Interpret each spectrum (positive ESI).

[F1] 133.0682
strong (>30%): 133.0683 [C6H13OS+ precursor]
medium (5-30%): 55.0547 [C4H7+ (C2H6OS lost)] 62.9903 [CH3OS+ (C5H10 lost)] 71.0858 [C5H11+ (CH2OS lost)] 74.9312 77.0058 [C2H5OS+ (C4H8 lost)] 81.0701 [C6H9+ (H4OS lost)] 83.0857 [C6H11+ (H2OS lost)]
weak (<5%): 73.0109 [C3H5S+ (C3H8O lost)] 91.0213 [C3H7OS+ (C3H6 lost)]
-> Likely formula C6H12OS ([M+H]+, ion C6H13OS+). (p = 0.87). RT = 87 s.
Ranked candidates for C6H12OS [M+H]+: 0.37 1-sulfinylhexane, CCCCCC=S=O; 0.14 3-methyl-1-sulfinylpentane, CCC(C)CC=S=O; 0.49 other

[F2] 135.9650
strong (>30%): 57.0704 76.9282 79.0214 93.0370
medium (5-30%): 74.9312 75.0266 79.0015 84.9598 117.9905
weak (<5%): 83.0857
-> Likely inorganic or metal-containing ion. A better scan would help confirm this. (p = 0.78). RT = 89 s

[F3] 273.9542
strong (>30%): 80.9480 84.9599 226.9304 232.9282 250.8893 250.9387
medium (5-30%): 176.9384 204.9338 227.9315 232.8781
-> Likely inorganic or metal-containing ion. A better scan would help confirm this. (p = 0.78). RT = 89 s

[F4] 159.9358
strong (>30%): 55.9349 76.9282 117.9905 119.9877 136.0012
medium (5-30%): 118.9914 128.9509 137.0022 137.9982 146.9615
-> Likely inorganic or metal-containing ion. (p = 0.80). RT = 90 s

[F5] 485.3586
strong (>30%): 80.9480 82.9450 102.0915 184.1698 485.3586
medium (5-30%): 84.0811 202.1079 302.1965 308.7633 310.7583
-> The ion is C26H49N2O6+. RT = 90 s

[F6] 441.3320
strong (>30%): 58.0656 [C3H8N+] 80.9481 140.1435 [C9H18N+] 441.3322 [C24H45N2O5+ precursor]
medium (5-30%): 82.9451 96.9220 184.1698 [C11H22NO+] 341.2440 [C18H33N2O4+]
weak (<5%): 202.1075 [C9H16NO4+] 342.2487
-> Likely formula C24H44N2O5 ([M+H]+, ion C24H45N2O5+). (p = 0.78). RT = 91 s.
Ranked candidates for C24H44N2O5 [M+H]+: 0.10 CC1(C)CC(OC(=O)CCC(=O)OCCN2C(C)(C)CC(O)CC2(C)C)CC(C)(C)N1 (in silico); 0.90 other

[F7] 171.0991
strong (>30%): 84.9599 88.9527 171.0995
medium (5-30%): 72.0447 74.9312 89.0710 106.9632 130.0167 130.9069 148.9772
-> The ion is C7H16NaO3+. This ion alone may not settle the call. Much of the strong signal is not assigned to this ion. RT = 91 s

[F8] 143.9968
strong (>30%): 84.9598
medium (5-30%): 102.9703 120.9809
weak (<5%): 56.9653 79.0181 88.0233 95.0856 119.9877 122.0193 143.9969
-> Likely inorganic or metal-containing ion. (p = 0.80). RT = 92 s

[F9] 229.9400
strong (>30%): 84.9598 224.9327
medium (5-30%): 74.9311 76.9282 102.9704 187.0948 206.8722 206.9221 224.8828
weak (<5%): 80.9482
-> Likely inorganic or metal-containing ion. (p = 0.80). RT = 92 s

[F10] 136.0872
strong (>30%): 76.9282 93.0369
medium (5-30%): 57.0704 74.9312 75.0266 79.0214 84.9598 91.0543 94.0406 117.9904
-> Likely formula C6H14OS ([M+H]+, ion C6H15OS+). What was isolated is the M+1 isotope of that ion. (p = 0.81). RT = 93 s

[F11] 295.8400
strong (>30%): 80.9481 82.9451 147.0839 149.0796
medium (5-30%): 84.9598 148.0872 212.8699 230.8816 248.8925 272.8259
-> Likely inorganic or metal-containing ion. (p = 0.80). RT = 93 s

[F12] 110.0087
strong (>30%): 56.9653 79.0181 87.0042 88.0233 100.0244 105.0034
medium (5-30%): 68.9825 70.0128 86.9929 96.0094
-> Likely magnesium adduct ion: MgC3H4NO2+. (p = 0.94). RT = 96 s

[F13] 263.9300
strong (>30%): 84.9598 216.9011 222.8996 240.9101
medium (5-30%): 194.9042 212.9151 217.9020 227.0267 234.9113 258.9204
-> Likely inorganic or metal-containing ion. (p = 0.80). RT = 97 s

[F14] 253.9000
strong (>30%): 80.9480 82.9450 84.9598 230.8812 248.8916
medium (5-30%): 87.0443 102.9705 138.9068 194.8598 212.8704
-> Likely inorganic or metal-containing ion. (p = 0.80). RT = 97 s

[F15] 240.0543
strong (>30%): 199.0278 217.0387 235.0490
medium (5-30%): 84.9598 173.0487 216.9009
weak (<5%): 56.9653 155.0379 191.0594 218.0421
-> Likely metal adduct ion. (p = 0.58). RT = 98 s

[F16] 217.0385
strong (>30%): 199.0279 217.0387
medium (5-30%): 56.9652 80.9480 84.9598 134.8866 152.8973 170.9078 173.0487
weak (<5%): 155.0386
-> Losses from the precursor: H2O to 199.0279, CO2 to 173.0487. No formula scored well. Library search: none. RT = 99 s

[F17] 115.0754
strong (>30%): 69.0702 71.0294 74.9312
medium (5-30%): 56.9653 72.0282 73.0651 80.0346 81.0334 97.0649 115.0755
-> Likely formula C6H10O2 ([M+H]+, ion C6H11O2+). Much of the strong signal is not assigned to this ion. RT = 99 s

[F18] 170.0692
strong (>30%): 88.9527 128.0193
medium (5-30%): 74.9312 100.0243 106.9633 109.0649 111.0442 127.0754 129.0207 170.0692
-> No formula scored well. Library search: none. RT = 100 s

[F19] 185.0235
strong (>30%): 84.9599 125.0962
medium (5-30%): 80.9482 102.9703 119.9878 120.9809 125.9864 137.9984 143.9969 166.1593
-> Likely calcium adduct ion: CaC5H9N2O3+. (p = 0.53). RT = 100 s

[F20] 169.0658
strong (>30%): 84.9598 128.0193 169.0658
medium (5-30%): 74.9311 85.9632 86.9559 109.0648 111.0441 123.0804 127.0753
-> No formula scored well. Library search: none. RT = 100 s

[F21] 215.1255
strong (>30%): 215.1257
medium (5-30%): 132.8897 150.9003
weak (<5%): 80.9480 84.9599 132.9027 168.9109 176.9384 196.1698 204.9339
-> Likely inorganic or metal-containing ion. A better scan would help confirm this. (p = 0.78). RT = 100 s

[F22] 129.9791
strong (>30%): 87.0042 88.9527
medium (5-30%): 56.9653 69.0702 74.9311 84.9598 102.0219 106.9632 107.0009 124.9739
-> No formula scored well. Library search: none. RT = 101 s

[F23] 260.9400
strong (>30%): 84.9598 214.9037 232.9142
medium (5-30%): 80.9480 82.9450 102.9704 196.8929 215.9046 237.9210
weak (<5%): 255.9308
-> Likely inorganic or metal-containing ion. (p = 0.80). RT = 102 s

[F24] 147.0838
strong (>30%): 147.0840 [C7H15OS+ precursor]
medium (5-30%): 55.0548 [C4H7+ (C3H8OS lost)] 62.9903 [CH3OS+ (C6H12 lost)] 77.0058 [C2H5OS+ (C5H10 lost)] 85.1013 [C6H13+ (CH2OS lost)] 97.1013 [C7H13+ (H2OS lost)]
weak (<5%): 69.0702 [C5H9+ (C2H6OS lost)] 87.0264 [C4H7S+ (C3H8O lost)] 91.0213 [C3H7OS+ (C4H8 lost)] 95.0856 [C7H11+ (H4OS lost)]
-> Likely formula C7H14OS ([M+H]+, ion C7H15OS+). (p = 0.85). RT = 103 s

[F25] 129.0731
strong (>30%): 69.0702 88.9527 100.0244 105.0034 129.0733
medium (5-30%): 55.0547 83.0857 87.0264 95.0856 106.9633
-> Best ion formula, uncertain: C7H13S+. Much of the strong signal is not assigned to this ion. RT = 106 s

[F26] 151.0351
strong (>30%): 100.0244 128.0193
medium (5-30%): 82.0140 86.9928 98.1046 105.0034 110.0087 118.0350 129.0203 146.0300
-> Likely magnesium adduct ion: MgC5H7N2O2+. (p = 0.79). RT = 107 s

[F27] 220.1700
strong (>30%): 74.0967 [C4H12N+] 84.9598 178.1228 [C11H16NO+ (C3H6 lost)] 205.1463 [C13H19NO+•] 220.1699 [C14H22NO+ precursor]
medium (5-30%): 102.0913 [C5H12NO+] 102.9702 191.1309 [C12H17NO+•] 192.1375 [C12H18NO+ (C2H4 lost)] 214.9038
-> Likely formula C14H21NO ([M+H]+, ion C14H22NO+). (p = 0.83). RT = 107 s

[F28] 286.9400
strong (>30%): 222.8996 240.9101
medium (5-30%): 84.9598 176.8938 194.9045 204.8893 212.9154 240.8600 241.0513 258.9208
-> Likely inorganic or metal-containing ion. (p = 0.80). RT = 107 s

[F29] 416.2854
strong (>30%): 89.0598 [C4H9O2+] 133.0860 [C6H13O3+] 371.2280 [C16H35O9+ (C2H7N lost)]
medium (5-30%): 80.9481 82.9451 177.1124 [C8H17O4+] 416.2854 [C18H42NO9+ precursor]
weak (<5%): 87.0442 [C4H7O2+] 221.1384 [C10H21O5+] 283.1753 [C12H27O7+]
-> Likely formula C18H38O9 ([M+NH4]+, ion C18H42NO9+). Class: Organooxygen compounds. (p = 0.84). RT = 108 s.
Ranked candidates for C18H38O9 [M+NH4]+: 0.41 3,6,9,12,15,18,21,24-octaoxahexacosan-1-ol, CCOCCOCCOCCOCCOCCOCCOCCOCCO; 0.59 other

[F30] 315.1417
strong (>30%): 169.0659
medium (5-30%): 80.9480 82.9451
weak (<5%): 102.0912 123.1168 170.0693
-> Likely formula C7H14OS ([2M+Na]+, ion C14H28NaO2S2+). This ion alone may not settle the call. (p = 0.72). RT = 108 s

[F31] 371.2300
strong (>30%): 80.9480 89.0598 [C4H9O2+] 133.0860 [C6H13O3+]
medium (5-30%): 82.9452 129.0732 177.1120 [C8H17O4+] 230.8822
weak (<5%): 248.8920 342.8154 353.1049
-> Best ion formula, uncertain: C16H35O9+. This ion alone may not settle the call. (p = 0.76). RT = 109 s

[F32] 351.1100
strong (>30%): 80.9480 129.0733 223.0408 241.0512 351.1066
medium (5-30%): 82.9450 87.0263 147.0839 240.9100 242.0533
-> No formula scored well. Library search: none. RT = 111 s

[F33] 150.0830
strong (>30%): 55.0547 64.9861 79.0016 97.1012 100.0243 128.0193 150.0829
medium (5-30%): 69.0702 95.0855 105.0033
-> No formula scored well. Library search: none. RT = 111 s

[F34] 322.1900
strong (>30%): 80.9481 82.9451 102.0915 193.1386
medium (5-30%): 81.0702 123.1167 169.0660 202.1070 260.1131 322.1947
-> Fragments with one fitting formula: 123.1167 C9H15+, 81.0702 C6H9+. No formula scored well. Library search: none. RT = 112 s

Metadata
Source given for the study: environmental samples
Mass spectrometer: Q Exactive
Preparation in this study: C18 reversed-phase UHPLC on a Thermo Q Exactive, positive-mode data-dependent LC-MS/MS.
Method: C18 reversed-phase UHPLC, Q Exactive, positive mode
Project: EMP 500 Metabolomics
Repository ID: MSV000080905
